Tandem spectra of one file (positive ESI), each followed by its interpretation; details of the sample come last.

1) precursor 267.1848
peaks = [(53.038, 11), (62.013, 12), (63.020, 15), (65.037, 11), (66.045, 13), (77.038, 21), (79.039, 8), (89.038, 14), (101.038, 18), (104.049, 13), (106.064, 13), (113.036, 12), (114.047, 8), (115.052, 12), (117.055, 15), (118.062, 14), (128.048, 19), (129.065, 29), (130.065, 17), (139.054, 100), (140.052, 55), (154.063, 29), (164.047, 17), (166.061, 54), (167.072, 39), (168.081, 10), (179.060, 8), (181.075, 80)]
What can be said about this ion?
Probably not a sample metabolite as such: calcium adduct ion, CaC14H29NO+. Retention 101 s.

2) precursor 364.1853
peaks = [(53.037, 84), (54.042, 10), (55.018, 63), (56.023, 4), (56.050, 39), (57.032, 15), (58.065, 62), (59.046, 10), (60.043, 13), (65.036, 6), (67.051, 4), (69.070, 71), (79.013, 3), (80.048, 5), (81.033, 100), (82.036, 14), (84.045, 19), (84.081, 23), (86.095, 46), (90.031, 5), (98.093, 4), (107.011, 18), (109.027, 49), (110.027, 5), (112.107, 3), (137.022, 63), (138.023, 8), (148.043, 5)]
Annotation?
Low-mass fragments fit 86.095 C5H12N+, 84.081 C5H10N+, 84.045 C4H6NO+, 69.070 C5H9+, 60.043 C2H6NO+, 58.065 C3H8N+, 57.032 C3H5O+, 56.050 C3H6N+, 55.018 C3H3O+. Ranked ion formulas (unconfirmed): C18H26N3O5+, score 0.25. Retention 90 s.

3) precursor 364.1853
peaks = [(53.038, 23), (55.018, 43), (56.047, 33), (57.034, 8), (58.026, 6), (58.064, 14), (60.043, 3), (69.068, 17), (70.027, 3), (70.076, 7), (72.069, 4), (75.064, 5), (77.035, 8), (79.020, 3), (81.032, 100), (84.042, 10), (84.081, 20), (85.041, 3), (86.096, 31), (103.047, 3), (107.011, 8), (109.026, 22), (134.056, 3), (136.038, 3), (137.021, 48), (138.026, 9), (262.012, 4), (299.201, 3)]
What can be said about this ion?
Low-mass fragments fit 86.096 C5H12N+, 84.081 C5H10N+, 69.068 C5H9+, 58.064 C3H8N+, 57.034 C3H5O+, 55.018 C3H3O+. Ranked ion formulas (unconfirmed): C18H26N3O5+, score 0.12. Retention 91 s.

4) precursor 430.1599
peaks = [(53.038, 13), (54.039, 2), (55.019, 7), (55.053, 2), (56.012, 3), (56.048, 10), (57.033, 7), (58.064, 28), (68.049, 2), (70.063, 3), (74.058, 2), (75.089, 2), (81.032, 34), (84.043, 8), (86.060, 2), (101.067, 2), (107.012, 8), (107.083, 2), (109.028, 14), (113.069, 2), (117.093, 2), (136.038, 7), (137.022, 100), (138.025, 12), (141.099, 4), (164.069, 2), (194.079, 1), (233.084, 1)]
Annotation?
Low-mass fragments fit 58.064 C3H8N+, 57.033 C3H5O+, 56.048 C3H6N+, 55.019 C3H3O+. Retention 96 s.

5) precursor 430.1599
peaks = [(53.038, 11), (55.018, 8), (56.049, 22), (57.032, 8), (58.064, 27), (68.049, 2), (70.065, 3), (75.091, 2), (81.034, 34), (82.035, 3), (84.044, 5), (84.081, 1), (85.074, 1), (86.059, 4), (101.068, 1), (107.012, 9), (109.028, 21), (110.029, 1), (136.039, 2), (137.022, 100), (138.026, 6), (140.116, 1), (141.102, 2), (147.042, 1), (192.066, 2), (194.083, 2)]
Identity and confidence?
Low-mass fragments fit 58.064 C3H8N+, 57.032 C3H5O+, 56.049 C3H6N+, 55.018 C3H3O+. Ranked ion formulas (unconfirmed): C21H24N3O7+, score 0.27; C22H28N3O2S2+, score 0.14. Retention 103 s.

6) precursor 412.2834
peaks = [(53.038, 17, "C4H5+"), (55.053, 100, "C4H7+"), (67.053, 50, "C5H7+"), (69.069, 14, "C5H9+"), (76.038, 17, "C2H6NO2+"), (77.037, 35), (79.053, 45, "C6H7+"), (81.068, 63, "C6H9+"), (91.053, 89, "C7H7+"), (93.070, 26, "C7H9+"), (94.069, 11), (95.083, 12), (105.068, 57, "C8H9+"), (107.083, 22), (117.067, 13), (119.084, 14, "C9H11+"), (128.059, 23), (129.068, 25, "C10H9+"), (131.084, 13, "C10H11+"), (141.066, 11), (142.076, 16), (143.081, 18), (144.089, 19), (157.102, 15, "C12H13+"), (159.113, 10), (169.098, 16), (179.084, 17, "C14H11+"), (181.099, 12, "C14H13+")]
What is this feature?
Best ion formula, uncertain: C26H38NO3+. This ion alone may not settle the call. Retention 99 s.

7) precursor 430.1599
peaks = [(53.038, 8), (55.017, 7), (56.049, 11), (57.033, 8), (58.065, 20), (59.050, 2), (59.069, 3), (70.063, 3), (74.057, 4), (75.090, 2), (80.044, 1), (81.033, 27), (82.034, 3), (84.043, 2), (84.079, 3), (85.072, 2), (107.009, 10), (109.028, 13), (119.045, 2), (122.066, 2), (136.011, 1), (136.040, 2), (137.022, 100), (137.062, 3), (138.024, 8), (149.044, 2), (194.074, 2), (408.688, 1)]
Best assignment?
Low-mass fragments fit 58.065 C3H8N+, 57.033 C3H5O+, 56.049 C3H6N+, 55.017 C3H3O+. Retention 104 s.

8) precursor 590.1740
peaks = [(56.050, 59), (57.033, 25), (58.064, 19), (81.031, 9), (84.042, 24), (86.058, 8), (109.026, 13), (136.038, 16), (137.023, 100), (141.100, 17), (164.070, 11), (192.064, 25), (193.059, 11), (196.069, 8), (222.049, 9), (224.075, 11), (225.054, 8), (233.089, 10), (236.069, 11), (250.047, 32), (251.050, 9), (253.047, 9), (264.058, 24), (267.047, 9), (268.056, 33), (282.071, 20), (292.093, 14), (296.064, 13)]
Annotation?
Low-mass fragments fit 86.058 C4H8NO+, 58.064 C3H8N+, 57.033 C3H5O+, 56.050 C3H6N+. Retention 97 s.

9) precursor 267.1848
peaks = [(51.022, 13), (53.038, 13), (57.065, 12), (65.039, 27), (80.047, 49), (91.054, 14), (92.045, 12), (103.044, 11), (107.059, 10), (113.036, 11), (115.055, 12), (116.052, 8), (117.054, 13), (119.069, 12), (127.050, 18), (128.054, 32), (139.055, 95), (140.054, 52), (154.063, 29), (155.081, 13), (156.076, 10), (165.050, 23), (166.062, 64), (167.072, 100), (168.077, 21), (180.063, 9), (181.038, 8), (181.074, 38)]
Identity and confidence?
Probably not a sample metabolite as such: calcium adduct ion, CaC14H29NO+. Retention 104 s.

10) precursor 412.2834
peaks = [(55.017, 29, "C3H3O+"), (55.053, 100, "C4H7+"), (67.053, 25, "C5H7+"), (69.073, 10), (76.040, 25, "C2H6NO2+"), (77.038, 10, "C6H5+"), (79.054, 34, "C6H7+"), (81.068, 46), (91.053, 73, "C7H7+"), (92.055, 13), (93.068, 20, "C7H9+"), (95.086, 24, "C7H11+"), (105.069, 46, "C8H9+"), (119.086, 39, "C9H11+"), (128.061, 11), (129.069, 15, "C10H9+"), (131.083, 18), (133.101, 22, "C10H13+"), (141.069, 14, "C11H9+"), (142.077, 34), (143.082, 21), (144.089, 9), (145.098, 26), (155.081, 11), (169.096, 13), (183.116, 10, "C14H15+"), (185.123, 9), (194.103, 9)]
Which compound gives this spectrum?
Best ion formula, uncertain: C26H38NO3+. This ion alone may not settle the call. Retention 100 s.

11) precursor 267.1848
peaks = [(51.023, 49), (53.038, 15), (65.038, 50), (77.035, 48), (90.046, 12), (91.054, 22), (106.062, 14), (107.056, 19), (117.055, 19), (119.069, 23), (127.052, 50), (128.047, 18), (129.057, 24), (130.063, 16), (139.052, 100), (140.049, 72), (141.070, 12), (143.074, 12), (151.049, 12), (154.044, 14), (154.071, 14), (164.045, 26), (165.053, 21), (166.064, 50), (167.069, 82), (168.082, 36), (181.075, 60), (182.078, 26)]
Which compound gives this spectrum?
Ion formula C18H23N2+; adduct and structure open. This scan alone may not settle the call. Some main peaks are unassigned, so the spectrum may be mixed. Retention 103 s.

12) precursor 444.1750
peaks = [(53.038, 13, "C4H5+"), (55.017, 10, "C3H3O+"), (55.054, 18, "C4H7+"), (56.049, 19, "C3H6N+"), (57.033, 6, "C3H5O+"), (58.063, 11, "C3H8N+"), (59.070, 2), (72.080, 39, "C4H10N+"), (79.053, 1), (81.033, 36, "C5H5O+"), (82.034, 2), (84.042, 5), (84.078, 2), (98.058, 8, "C5H8NO+"), (98.095, 10, "C6H12N+"), (99.097, 3), (107.011, 12), (109.027, 21, "C6H5O2+"), (111.033, 2), (111.096, 2), (123.041, 2), (136.032, 2), (137.022, 100, "C7H5O3+"), (138.024, 6), (177.061, 1), (192.061, 3), (351.752, 1), (381.116, 2)]
Which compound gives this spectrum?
Ion C22H26N3O7+, likely [M+H]+ of C22H25N3O7; structure open. Retention 103 s.
Possible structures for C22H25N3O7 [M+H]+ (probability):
- Photobactin, CC1OC(c2cccc(O)c2O)=NC1C(=O)NCCCCNC(=O)c1cccc(O)c1O 53%
- none of these 47%

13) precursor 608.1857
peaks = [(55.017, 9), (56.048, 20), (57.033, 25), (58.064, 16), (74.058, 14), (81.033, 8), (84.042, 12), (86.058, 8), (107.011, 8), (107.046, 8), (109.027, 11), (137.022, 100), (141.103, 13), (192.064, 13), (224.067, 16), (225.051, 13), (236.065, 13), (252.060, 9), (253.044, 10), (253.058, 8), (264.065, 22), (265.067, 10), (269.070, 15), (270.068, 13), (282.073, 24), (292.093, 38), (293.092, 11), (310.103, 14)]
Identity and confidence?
Low-mass fragments fit 86.058 C4H8NO+, 58.064 C3H8N+, 57.033 C3H5O+, 56.048 C3H6N+, 55.017 C3H3O+. Retention 91 s.

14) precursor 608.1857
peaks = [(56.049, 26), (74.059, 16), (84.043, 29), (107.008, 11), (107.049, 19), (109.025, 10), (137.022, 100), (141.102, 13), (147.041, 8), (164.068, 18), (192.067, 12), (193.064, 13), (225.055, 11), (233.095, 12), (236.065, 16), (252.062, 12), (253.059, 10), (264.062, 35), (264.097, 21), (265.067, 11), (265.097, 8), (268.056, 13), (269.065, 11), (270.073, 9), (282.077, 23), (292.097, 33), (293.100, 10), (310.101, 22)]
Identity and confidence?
Low-mass fragments fit 74.059 C3H8NO+, 56.049 C3H6N+. Retention 92 s.

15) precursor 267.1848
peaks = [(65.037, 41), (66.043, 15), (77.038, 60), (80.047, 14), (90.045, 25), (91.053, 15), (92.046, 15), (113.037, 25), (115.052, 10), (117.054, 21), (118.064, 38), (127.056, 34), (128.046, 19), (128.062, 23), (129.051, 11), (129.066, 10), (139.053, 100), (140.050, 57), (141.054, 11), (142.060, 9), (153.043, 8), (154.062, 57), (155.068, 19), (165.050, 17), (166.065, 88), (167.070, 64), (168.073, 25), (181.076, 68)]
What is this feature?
Probably not a sample metabolite as such: calcium adduct ion, CaC14H29NO+. Retention 103 s.

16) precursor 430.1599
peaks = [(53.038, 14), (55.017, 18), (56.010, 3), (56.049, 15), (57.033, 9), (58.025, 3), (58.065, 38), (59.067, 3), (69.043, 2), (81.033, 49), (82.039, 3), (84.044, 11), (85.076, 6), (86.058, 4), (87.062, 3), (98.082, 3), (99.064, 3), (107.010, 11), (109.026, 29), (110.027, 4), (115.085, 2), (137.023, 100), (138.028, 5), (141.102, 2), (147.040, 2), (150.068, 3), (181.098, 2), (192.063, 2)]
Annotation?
Low-mass fragments fit 85.076 C4H9N2+, 58.065 C3H8N+, 57.033 C3H5O+, 56.049 C3H6N+, 55.017 C3H3O+. Ranked ion formulas (unconfirmed): C21H24N3O7+, score 0.33; C22H28N3O2S2+, score 0.15. Retention 95 s.

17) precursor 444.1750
peaks = [(53.036, 13), (55.017, 10, "C3H3O+"), (55.053, 9, "C4H7+"), (56.049, 18, "C3H6N+"), (57.031, 4), (58.065, 13, "C3H8N+"), (70.063, 4), (72.080, 33, "C4H10N+"), (73.083, 3), (77.036, 2), (81.033, 34, "C5H5O+"), (84.046, 9), (98.056, 4), (98.095, 9, "C6H12N+"), (103.055, 3), (105.068, 3), (107.012, 17), (109.028, 23, "C6H5O2+"), (110.096, 3), (129.067, 3), (136.035, 2), (137.022, 100, "C7H5O3+"), (138.027, 5), (148.041, 3), (156.086, 2), (321.656, 2), (422.451, 3), (424.988, 2)]
Annotation?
Ion C22H26N3O7+, likely [M+H]+ of C22H25N3O7; structure open. Retention 103 s.
Possible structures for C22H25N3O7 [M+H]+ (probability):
- Photobactin, CC1OC(c2cccc(O)c2O)=NC1C(=O)NCCCCNC(=O)c1cccc(O)c1O 53%
- none of these 47%

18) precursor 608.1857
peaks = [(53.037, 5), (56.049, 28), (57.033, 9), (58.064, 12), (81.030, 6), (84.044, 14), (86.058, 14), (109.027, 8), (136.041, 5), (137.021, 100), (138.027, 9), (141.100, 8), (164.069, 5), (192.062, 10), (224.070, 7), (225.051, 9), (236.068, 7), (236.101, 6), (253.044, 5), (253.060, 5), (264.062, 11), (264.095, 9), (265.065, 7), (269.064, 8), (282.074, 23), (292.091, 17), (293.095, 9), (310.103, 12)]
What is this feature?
Low-mass fragments fit 86.058 C4H8NO+, 58.064 C3H8N+, 57.033 C3H5O+, 56.049 C3H6N+. Retention 91 s.

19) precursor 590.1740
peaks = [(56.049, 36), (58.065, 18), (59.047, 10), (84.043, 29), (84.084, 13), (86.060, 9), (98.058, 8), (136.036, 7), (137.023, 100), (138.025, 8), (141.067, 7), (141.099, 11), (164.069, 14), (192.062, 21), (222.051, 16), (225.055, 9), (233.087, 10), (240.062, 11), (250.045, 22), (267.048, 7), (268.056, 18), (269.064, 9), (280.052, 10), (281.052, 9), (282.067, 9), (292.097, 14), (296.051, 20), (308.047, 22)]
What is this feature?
Low-mass fragments fit 86.060 C4H8NO+, 58.065 C3H8N+, 56.049 C3H6N+. Retention 91 s.

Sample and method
Sample origin: Antarctic bacteria
Instrument: Agilent QTOF
Preparation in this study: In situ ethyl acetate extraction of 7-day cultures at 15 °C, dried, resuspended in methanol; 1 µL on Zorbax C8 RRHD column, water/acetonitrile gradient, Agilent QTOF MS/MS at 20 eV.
Sample metadata: medium: CGA; treatment: lipopolysaccharide (LPS)
Study: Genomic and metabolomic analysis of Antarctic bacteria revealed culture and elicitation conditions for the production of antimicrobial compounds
